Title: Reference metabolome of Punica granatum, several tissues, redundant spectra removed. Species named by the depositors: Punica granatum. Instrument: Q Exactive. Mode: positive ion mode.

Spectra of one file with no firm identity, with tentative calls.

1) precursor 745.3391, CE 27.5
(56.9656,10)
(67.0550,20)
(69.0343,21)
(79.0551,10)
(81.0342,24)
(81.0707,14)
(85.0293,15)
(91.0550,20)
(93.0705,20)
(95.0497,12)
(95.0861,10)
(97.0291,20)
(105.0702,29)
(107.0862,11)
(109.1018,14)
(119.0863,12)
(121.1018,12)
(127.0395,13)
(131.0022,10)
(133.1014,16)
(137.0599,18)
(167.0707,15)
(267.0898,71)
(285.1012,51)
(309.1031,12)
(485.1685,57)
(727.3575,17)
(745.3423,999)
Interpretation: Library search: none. No confident formula. Fragments with one fitting formula: 167.0707 C9H11O3+, 137.0599 C8H9O2+, 133.1014 C10H13+, 127.0395 C6H7O3+, 121.1018 C9H13+, 109.1018 C8H13+, 105.0702 C8H9+, 95.0861 C7H11+, 95.0497 C6H7O+, 93.0705 C7H9+.

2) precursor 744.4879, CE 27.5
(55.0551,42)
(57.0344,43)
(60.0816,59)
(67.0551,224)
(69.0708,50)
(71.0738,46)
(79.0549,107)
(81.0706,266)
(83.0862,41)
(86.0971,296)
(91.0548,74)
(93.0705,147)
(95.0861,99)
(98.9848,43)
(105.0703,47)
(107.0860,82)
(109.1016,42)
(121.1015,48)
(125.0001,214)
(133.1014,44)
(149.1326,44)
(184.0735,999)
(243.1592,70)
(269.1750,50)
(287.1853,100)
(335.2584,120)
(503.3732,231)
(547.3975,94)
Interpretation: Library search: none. No confident formula. Fragments with one fitting formula: 107.0860 C8H11+, 95.0861 C7H11+, 93.0705 C7H9+, 91.0548 C7H7+.

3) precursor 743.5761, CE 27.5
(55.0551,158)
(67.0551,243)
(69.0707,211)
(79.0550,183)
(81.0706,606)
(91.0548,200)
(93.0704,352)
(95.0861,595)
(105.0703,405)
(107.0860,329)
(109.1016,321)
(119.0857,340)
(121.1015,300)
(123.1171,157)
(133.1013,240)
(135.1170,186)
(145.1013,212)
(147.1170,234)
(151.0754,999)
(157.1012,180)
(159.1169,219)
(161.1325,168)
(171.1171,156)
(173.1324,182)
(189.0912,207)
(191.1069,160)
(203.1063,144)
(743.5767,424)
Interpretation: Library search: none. No confident formula. Fragments with one fitting formula: 173.1324 C13H17+, 171.1171 C13H15+, 161.1325 C12H17+, 159.1169 C12H15+, 157.1012 C12H13+, 147.1170 C11H15+, 145.1013 C11H13+, 135.1170 C10H15+, 133.1013 C10H13+, 123.1171 C9H15+, 121.1015 C9H13+, 119.0857 C9H11+, 109.1016 C8H13+, 107.0860 C8H11+, 105.0703 C8H9+, 95.0861 C7H11+, 93.0704 C7H9+, 91.0548 C7H7+. Possible markers: 91.0548 (benzyl or tropylium).

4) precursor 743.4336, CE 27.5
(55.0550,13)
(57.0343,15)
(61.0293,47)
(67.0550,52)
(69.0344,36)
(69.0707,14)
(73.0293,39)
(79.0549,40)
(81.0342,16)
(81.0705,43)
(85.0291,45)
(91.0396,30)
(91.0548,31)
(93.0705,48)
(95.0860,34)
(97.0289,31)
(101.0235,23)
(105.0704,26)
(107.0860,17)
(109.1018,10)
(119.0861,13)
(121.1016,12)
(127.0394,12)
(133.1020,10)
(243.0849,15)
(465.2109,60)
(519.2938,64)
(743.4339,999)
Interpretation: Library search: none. No confident formula. Fragments with one fitting formula: 127.0394 C6H7O3+, 121.1016 C9H13+, 119.0861 C9H11+, 109.1018 C8H13+, 107.0860 C8H11+, 105.0704 C8H9+, 101.0235 C4H5O3+, 97.0289 C5H5O2+, 95.0860 C7H11+, 93.0705 C7H9+, 91.0548 C7H7+, 91.0396 C3H7O3+. Possible markers: 91.0548 (benzyl or tropylium).

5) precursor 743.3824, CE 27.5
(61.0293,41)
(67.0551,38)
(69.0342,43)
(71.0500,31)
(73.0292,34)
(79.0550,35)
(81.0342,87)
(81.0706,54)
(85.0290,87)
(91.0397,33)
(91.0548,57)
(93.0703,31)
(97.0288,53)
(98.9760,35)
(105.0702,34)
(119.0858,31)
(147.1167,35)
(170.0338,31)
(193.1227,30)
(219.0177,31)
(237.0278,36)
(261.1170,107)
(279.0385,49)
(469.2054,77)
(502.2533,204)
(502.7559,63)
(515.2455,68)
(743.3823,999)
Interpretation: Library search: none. No confident formula. Fragments with one fitting formula: 147.1167 C11H15+, 119.0858 C9H11+, 105.0702 C8H9+, 97.0288 C5H5O2+, 93.0703 C7H9+, 91.0548 C7H7+, 85.0290 C4H5O2+. Possible markers: 91.0548 (benzyl or tropylium).

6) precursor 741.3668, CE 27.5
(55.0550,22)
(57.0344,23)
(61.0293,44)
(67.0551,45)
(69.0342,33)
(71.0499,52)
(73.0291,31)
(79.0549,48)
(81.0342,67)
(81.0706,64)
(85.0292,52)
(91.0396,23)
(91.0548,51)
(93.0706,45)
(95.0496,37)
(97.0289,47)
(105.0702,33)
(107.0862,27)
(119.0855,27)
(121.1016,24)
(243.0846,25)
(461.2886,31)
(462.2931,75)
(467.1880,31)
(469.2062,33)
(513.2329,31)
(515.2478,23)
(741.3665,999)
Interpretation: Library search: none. No confident formula. Fragments with one fitting formula: 121.1016 C9H13+, 119.0855 C9H11+, 105.0702 C8H9+, 97.0289 C5H5O2+, 95.0496 C6H7O+, 91.0548 C7H7+, 91.0396 C3H7O3+. Possible markers: 91.0548 (benzyl or tropylium).

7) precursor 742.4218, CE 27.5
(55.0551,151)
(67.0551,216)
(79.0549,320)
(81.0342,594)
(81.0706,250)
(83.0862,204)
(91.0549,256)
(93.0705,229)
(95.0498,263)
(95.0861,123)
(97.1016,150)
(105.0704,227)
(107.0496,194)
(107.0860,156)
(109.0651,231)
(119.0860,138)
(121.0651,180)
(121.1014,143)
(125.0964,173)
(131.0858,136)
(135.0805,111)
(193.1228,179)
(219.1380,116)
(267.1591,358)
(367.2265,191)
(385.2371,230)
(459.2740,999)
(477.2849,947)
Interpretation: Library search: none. No confident formula. Fragments with one fitting formula: 135.0805 C9H11O+, 131.0858 C10H11+, 125.0964 C8H13O+, 121.1014 C9H13+, 121.0651 C8H9O+, 119.0860 C9H11+, 109.0651 C7H9O+, 107.0860 C8H11+, 107.0496 C7H7O+, 105.0704 C8H9+, 97.1016 C7H13+, 95.0861 C7H11+, 95.0498 C6H7O+, 93.0705 C7H9+.

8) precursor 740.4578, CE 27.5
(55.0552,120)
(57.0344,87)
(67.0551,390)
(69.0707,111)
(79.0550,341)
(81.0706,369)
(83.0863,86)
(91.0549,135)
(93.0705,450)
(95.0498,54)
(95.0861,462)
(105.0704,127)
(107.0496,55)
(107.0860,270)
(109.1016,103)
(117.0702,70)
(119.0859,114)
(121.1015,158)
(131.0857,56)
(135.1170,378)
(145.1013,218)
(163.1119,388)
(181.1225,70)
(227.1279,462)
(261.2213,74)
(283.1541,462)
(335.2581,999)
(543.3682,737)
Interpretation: Tentative composition C39H66NO12+. Confidence 0.64.
Peak formulas, by exact mass: 55.0552 = C4H7+; 57.0344 = C3H5O+; 67.0551 = C5H7+; 69.0707 = C5H9+; 79.0550 = C6H7+; 81.0706 = C6H9+; 83.0863 = C6H11+; 91.0549 = C7H7+; 93.0705 = C7H9+; 95.0498 = C6H7O+; 95.0861 = C7H11+; 105.0704 = C8H9+; 107.0496 = C7H7O+; 107.0860 = C8H11+; 109.1016 = C8H13+; 117.0702 = C9H9+; 119.0859 = C9H11+; 121.1015 = C9H13+; 131.0857 = C10H11+; 135.1170 = C10H15+; 145.1013 = C11H13+; 163.1119 = C11H15O+; 181.1225 = C11H17O2+; 227.1279 = C12H19O4+; 261.2213 = C18H29O+; 283.1541 = C15H23O5+; 335.2581 = C21H35O3+; 543.3682 = C33H51O6+

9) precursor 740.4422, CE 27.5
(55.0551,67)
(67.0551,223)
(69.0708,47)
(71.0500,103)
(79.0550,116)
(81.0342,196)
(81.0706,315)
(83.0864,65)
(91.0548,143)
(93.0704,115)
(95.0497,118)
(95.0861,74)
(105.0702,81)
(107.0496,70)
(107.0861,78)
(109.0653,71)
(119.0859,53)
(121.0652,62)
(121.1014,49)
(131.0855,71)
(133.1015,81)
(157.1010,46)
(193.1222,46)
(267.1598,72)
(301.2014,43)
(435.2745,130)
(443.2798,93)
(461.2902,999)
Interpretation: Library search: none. No confident formula. Fragments with one fitting formula: 133.1015 C10H13+, 131.0855 C10H11+, 121.0652 C8H9O+, 119.0859 C9H11+, 109.0653 C7H9O+, 107.0861 C8H11+, 107.0496 C7H7O+, 105.0702 C8H9+, 95.0861 C7H11+, 95.0497 C6H7O+, 93.0704 C7H9+, 91.0548 C7H7+.

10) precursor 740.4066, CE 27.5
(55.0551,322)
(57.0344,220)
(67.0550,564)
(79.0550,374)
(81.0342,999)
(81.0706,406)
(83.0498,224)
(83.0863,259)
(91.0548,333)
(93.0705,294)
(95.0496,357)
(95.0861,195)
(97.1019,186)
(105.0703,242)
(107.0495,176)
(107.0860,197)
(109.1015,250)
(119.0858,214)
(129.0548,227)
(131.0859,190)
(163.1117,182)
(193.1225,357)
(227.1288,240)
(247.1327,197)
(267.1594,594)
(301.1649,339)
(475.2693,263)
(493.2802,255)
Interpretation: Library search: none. No confident formula. Fragments with one fitting formula: 163.1117 C11H15O+, 131.0859 C10H11+, 129.0548 C6H9O3+, 119.0858 C9H11+, 109.1015 C8H13+, 107.0860 C8H11+, 107.0495 C7H7O+, 105.0703 C8H9+, 95.0861 C7H11+, 95.0496 C6H7O+, 91.0548 C7H7+. Possible markers: 91.0548 (benzyl or tropylium).

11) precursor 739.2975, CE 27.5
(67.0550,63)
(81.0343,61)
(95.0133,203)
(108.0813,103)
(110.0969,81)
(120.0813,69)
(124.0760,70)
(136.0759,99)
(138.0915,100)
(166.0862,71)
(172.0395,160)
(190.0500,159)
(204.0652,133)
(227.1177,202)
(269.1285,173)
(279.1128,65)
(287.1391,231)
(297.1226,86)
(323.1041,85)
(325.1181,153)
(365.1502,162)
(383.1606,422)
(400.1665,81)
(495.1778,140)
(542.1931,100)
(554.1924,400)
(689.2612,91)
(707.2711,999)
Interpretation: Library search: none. Tentative formulas, best first: C40H43N4O10+, score 0.16. Precursor loses CH4O to 707.2711. Fragments with one fitting formula: 138.0915 C8H12NO+, 136.0759 C8H10NO+, 124.0760 C7H10NO+, 120.0813 C8H10N+, 110.0969 C7H12N+, 108.0813 C7H10N+, 95.0133 C5H3O2+.

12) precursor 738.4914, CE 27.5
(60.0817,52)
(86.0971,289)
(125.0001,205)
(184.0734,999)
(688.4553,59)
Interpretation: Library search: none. Tentative formulas, best first: C37H73NO11P+, score 0.28.

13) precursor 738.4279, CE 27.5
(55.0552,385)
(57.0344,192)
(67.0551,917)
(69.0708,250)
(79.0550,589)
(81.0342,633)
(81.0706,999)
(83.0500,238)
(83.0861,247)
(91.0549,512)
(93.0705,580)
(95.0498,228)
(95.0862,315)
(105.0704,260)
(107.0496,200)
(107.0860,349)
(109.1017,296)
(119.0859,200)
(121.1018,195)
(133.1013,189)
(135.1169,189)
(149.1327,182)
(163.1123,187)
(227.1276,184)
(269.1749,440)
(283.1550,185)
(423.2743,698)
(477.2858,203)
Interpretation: Ion C35H64NO15+, likely [M+NH4]+ of C35H60O15; structure open. Confidence 0.71.
Peak formulas, by exact mass: 55.0552 = C4H7+; 57.0344 = C3H5O+; 67.0551 = C5H7+; 69.0708 = C5H9+; 79.0550 = C6H7+; 81.0342 = C5H5O+; 81.0706 = C6H9+; 83.0500 = C5H7O+; 83.0861 = C6H11+; 91.0549 = C7H7+; 93.0705 = C7H9+; 95.0498 = C6H7O+; 95.0862 = C7H11+; 105.0704 = C8H9+; 107.0496 = C7H7O+; 107.0860 = C8H11+; 109.1017 = C8H13+; 119.0859 = C9H11+; 121.1018 = C9H13+; 133.1013 = C10H13+; 135.1169 = C10H15+; 149.1327 = C11H17+; 163.1123 = C11H15O+; 227.1276 = C12H19O4+; 269.1749 = C15H25O4+; 283.1550 = C15H23O5+; 423.2743 = C24H39O6+

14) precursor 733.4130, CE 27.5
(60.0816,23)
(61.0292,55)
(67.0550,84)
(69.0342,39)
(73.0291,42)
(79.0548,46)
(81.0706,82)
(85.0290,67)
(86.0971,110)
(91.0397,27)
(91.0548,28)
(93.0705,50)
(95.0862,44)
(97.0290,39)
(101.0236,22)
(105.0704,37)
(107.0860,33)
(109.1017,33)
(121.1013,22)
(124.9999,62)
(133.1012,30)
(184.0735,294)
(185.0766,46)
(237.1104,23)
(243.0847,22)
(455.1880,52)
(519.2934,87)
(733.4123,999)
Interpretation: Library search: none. No confident formula. Fragments with one fitting formula: 133.1012 C10H13+, 121.1013 C9H13+, 109.1017 C8H13+, 107.0860 C8H11+, 105.0704 C8H9+, 101.0236 C4H5O3+, 97.0290 C5H5O2+, 93.0705 C7H9+, 91.0548 C7H7+, 85.0290 C4H5O2+, 79.0548 C6H7+. Possible markers: 85.0290 (the acylcarnitine marker).

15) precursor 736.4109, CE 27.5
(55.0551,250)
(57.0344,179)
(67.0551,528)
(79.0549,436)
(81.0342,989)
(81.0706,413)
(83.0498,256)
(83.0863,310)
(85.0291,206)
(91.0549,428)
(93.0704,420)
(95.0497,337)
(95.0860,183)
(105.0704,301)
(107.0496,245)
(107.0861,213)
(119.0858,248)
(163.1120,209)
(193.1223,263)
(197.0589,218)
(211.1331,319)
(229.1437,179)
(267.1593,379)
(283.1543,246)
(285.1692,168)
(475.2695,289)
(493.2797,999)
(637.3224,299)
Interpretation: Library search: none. No confident formula. Fragments with one fitting formula: 163.1120 C11H15O+, 119.0858 C9H11+, 107.0861 C8H11+, 107.0496 C7H7O+, 105.0704 C8H9+, 95.0860 C7H11+, 95.0497 C6H7O+, 93.0704 C7H9+, 83.0498 C5H7O+.

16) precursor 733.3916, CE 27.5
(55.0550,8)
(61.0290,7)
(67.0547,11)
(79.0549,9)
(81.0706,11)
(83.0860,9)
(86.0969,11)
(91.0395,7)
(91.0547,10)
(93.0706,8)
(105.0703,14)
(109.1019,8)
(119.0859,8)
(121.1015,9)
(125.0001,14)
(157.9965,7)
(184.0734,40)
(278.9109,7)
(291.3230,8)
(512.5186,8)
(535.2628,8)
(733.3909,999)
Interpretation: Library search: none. No confident formula. Fragments with one fitting formula: 121.1015 C9H13+, 119.0859 C9H11+, 105.0703 C8H9+, 91.0547 C7H7+, 91.0395 C3H7O3+, 86.0969 C5H12N+, 83.0860 C6H11+, 67.0547 C5H7+. Possible markers: 91.0547 (benzyl or tropylium).

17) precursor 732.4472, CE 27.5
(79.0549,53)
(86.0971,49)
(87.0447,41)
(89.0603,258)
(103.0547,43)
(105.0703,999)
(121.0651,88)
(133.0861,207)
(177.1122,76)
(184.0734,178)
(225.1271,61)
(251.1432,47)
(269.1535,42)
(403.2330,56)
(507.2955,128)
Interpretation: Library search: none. No confident formula. Fragments with one fitting formula: 133.0861 C6H13O3+, 121.0651 C8H9O+, 105.0703 C8H9+, 89.0603 C4H9O2+. Possible markers: 133.0861 (polyethylene glycol unit), 89.0603 (polyethylene glycol unit).

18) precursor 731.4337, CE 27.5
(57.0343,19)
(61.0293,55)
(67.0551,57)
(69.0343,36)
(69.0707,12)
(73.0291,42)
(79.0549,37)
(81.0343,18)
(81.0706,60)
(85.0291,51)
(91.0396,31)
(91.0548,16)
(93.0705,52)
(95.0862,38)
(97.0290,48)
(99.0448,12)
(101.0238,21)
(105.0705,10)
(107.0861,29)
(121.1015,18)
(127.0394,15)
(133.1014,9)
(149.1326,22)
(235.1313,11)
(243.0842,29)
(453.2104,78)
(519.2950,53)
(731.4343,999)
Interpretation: Ion C39H64NaO11+, likely [M+Na]+ of C39H64O11; structure open. Confidence 0.81.
Peak formulas, by exact mass: 57.0343 = C3H5O+; 61.0293 = C2H5O2+; 67.0551 = C5H7+; 69.0343 = C4H5O+; 69.0707 = C5H9+; 73.0291 = C3H5O2+; 79.0549 = C6H7+; 81.0343 = C5H5O+; 81.0706 = C6H9+; 85.0291 = C4H5O2+; 91.0396 = C3H7O3+; 91.0548 = C7H7+; 93.0705 = C7H9+; 95.0862 = C7H11+; 97.0290 = C5H5O2+; 99.0448 = C5H7O2+; 101.0238 = C4H5O3+; 105.0705 = C8H9+; 107.0861 = C8H11+; 121.1015 = C9H13+; 127.0394 = C6H7O3+; 133.1014 = C10H13+; 149.1326 = C11H17+; 235.1313 = C12H20NaO3+; 243.0842 = C9H16NaO6+; 453.2104 = C21H34NaO9+; 731.4343 = C39H64NaO11+ (precursor)

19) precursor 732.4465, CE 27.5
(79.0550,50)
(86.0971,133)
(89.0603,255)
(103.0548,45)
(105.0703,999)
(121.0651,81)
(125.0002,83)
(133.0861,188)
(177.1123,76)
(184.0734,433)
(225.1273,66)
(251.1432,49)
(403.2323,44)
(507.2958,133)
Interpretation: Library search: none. No confident formula. Fragments with one fitting formula: 133.0861 C6H13O3+, 121.0651 C8H9O+, 105.0703 C8H9+. Possible markers: 133.0861 (polyethylene glycol unit).
